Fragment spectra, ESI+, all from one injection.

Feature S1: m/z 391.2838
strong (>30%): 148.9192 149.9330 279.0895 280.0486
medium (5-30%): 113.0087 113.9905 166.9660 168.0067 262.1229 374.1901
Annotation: The ion is C24H39O4+. This scan alone may not settle the call. Much of the strong signal is not assigned to this ion. RT 913 s.

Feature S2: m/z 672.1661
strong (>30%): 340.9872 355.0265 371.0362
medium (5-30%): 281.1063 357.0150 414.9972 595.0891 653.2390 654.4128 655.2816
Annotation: Reads as siloxane background ion. This scan alone may not settle the call. RT 916 s.

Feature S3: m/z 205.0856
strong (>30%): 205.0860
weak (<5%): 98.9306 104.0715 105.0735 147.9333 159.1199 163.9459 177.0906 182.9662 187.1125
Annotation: Ion formula probably C12H13O3+. RT 921 s.

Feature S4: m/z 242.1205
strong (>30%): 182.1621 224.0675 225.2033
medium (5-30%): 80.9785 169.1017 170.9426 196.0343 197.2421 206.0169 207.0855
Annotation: Not annotated. RT 924 s.

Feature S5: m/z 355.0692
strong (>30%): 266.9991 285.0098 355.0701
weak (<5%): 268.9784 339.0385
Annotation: Reads as siloxane background ion. RT 935 s.

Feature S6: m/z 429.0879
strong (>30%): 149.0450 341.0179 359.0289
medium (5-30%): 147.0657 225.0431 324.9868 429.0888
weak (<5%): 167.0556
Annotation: Reads as siloxane background ion. RT 940 s.

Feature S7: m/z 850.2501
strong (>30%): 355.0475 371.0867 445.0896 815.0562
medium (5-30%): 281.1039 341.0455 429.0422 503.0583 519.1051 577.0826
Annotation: Reads as siloxane background ion. This scan alone may not settle the call. RT 942 s.

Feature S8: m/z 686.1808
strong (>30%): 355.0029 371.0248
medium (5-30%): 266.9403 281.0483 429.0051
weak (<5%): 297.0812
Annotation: Reads as siloxane background ion. This scan alone may not settle the call. RT 947 s.

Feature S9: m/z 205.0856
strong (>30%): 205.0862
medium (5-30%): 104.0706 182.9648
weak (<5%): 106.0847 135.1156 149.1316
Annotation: Ion formula probably C12H13O3+. This scan alone may not settle the call. RT 950 s.

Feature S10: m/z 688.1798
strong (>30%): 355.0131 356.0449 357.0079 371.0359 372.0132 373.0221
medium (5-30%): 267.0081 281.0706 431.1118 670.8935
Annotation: Reads as siloxane background ion. This scan alone may not settle the call. RT 958 s.

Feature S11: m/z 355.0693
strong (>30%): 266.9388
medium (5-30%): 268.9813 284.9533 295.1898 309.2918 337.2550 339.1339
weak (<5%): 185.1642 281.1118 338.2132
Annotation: Reads as inorganic or metal-containing ion. RT 963 s.

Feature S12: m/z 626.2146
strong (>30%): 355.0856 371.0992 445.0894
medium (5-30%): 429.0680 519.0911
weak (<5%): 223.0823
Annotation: Reads as siloxane background ion. This scan alone may not settle the call. RT 966 s.

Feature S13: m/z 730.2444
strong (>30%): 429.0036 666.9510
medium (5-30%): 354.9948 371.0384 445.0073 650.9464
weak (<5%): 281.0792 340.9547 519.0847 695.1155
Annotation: Reads as siloxane background ion. This scan alone may not settle the call. RT 967 s.

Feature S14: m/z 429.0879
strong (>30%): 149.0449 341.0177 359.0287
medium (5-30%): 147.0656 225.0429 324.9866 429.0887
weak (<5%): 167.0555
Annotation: Reads as siloxane background ion. RT 969 s.

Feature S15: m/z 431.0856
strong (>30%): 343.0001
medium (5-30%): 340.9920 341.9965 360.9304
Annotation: Reads as inorganic or metal-containing ion. This scan alone may not settle the call. RT 972 s.

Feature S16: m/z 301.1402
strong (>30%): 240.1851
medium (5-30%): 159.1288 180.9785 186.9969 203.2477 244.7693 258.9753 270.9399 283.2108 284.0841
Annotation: The ion is C16H22NaO4+. This ion alone may not settle the call. Much of the strong signal is not assigned to this ion. RT 972 s.

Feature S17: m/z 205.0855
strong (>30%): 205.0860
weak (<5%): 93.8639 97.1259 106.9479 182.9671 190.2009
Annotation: Ion formula probably C12H13O3+. This scan alone may not settle the call. RT 985 s.

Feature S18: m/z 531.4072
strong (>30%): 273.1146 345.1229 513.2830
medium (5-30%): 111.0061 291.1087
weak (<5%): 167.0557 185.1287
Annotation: Ion formula probably C30H59O5S+. This scan alone may not settle the call. Much of the strong signal is not assigned to this ion. RT 992 s.

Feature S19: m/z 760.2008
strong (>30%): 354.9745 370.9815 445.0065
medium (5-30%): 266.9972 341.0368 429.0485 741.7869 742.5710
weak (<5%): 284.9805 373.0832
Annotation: Reads as siloxane background ion. This scan alone may not settle the call. RT 1007 s.

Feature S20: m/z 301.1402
strong (>30%): 240.1478 [C15H21NaO+•] 245.2361 283.2127
medium (5-30%): 123.0144 209.1971 241.0193 255.2639 260.0944 271.3297 284.1442
Annotation: Likely formula C16H22O4 ([M+Na]+, ion C16H22NaO4+). Class: Benzene and substituted derivatives. This ion alone may not settle the call. RT 1012 s.

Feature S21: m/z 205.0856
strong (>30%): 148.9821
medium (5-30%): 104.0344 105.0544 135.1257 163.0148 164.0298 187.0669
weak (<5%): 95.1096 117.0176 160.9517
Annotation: Ion formula probably C12H13O3+. This scan alone may not settle the call. Much of the strong signal is not assigned to this ion. RT 1015 s.

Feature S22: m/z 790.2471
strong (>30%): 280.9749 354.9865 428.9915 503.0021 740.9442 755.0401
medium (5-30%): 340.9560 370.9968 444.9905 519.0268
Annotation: Reads as siloxane background ion. This scan alone may not settle the call. RT 1018 s.

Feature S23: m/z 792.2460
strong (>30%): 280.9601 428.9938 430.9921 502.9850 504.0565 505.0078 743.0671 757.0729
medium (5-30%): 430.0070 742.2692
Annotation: Reads as siloxane background ion. This scan alone may not settle the call. RT 1020 s.

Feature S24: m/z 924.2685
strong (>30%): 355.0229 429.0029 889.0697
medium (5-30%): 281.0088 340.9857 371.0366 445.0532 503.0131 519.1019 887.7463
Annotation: Reads as siloxane background ion. This scan alone may not settle the call. RT 1038 s.

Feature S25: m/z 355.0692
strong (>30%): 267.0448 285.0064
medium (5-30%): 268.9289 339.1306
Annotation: Reads as siloxane background ion. This scan alone may not settle the call. RT 1045 s.

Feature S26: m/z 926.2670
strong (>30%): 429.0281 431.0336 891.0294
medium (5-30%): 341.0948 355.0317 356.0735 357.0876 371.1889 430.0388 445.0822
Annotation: Reads as siloxane background ion. This scan alone may not settle the call. RT 1047 s.

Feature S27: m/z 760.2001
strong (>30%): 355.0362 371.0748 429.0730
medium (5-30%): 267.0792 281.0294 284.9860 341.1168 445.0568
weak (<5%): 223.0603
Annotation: Reads as siloxane background ion. This scan alone may not settle the call. RT 1049 s.

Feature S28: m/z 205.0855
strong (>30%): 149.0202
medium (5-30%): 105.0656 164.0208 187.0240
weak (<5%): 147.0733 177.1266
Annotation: Ion formula probably C12H13O3+. Much of the strong signal is not assigned to this ion. RT 1066 s.

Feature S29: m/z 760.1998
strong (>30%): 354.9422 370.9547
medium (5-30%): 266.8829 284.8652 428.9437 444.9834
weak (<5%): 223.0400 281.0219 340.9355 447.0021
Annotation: Reads as siloxane background ion. This scan alone may not settle the call. RT 1070 s.

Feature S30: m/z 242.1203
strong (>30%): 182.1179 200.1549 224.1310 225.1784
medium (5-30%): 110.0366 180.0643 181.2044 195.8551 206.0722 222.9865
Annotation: Ion formula probably C12H20NO2S+. This scan alone may not settle the call. Much of the strong signal is not assigned to this ion. RT 1071 s.

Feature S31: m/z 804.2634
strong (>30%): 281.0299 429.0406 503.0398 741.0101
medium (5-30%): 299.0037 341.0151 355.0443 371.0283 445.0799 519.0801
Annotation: Reads as siloxane background ion. This scan alone may not settle the call. RT 1079 s.

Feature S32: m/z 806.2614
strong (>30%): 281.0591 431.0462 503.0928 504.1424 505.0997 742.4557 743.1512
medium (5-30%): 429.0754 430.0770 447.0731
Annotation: Reads as siloxane background ion. This scan alone may not settle the call. RT 1080 s.

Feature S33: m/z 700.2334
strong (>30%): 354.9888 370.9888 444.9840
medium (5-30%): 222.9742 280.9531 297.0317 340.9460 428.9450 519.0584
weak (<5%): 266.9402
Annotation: Reads as siloxane background ion. This scan alone may not settle the call. RT 1082 s.

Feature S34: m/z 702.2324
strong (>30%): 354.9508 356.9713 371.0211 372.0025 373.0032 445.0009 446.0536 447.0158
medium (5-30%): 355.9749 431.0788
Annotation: Reads as siloxane background ion. This scan alone may not settle the call. RT 1084 s.

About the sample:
Mass spectrometer: LTQ Velos ETD
Run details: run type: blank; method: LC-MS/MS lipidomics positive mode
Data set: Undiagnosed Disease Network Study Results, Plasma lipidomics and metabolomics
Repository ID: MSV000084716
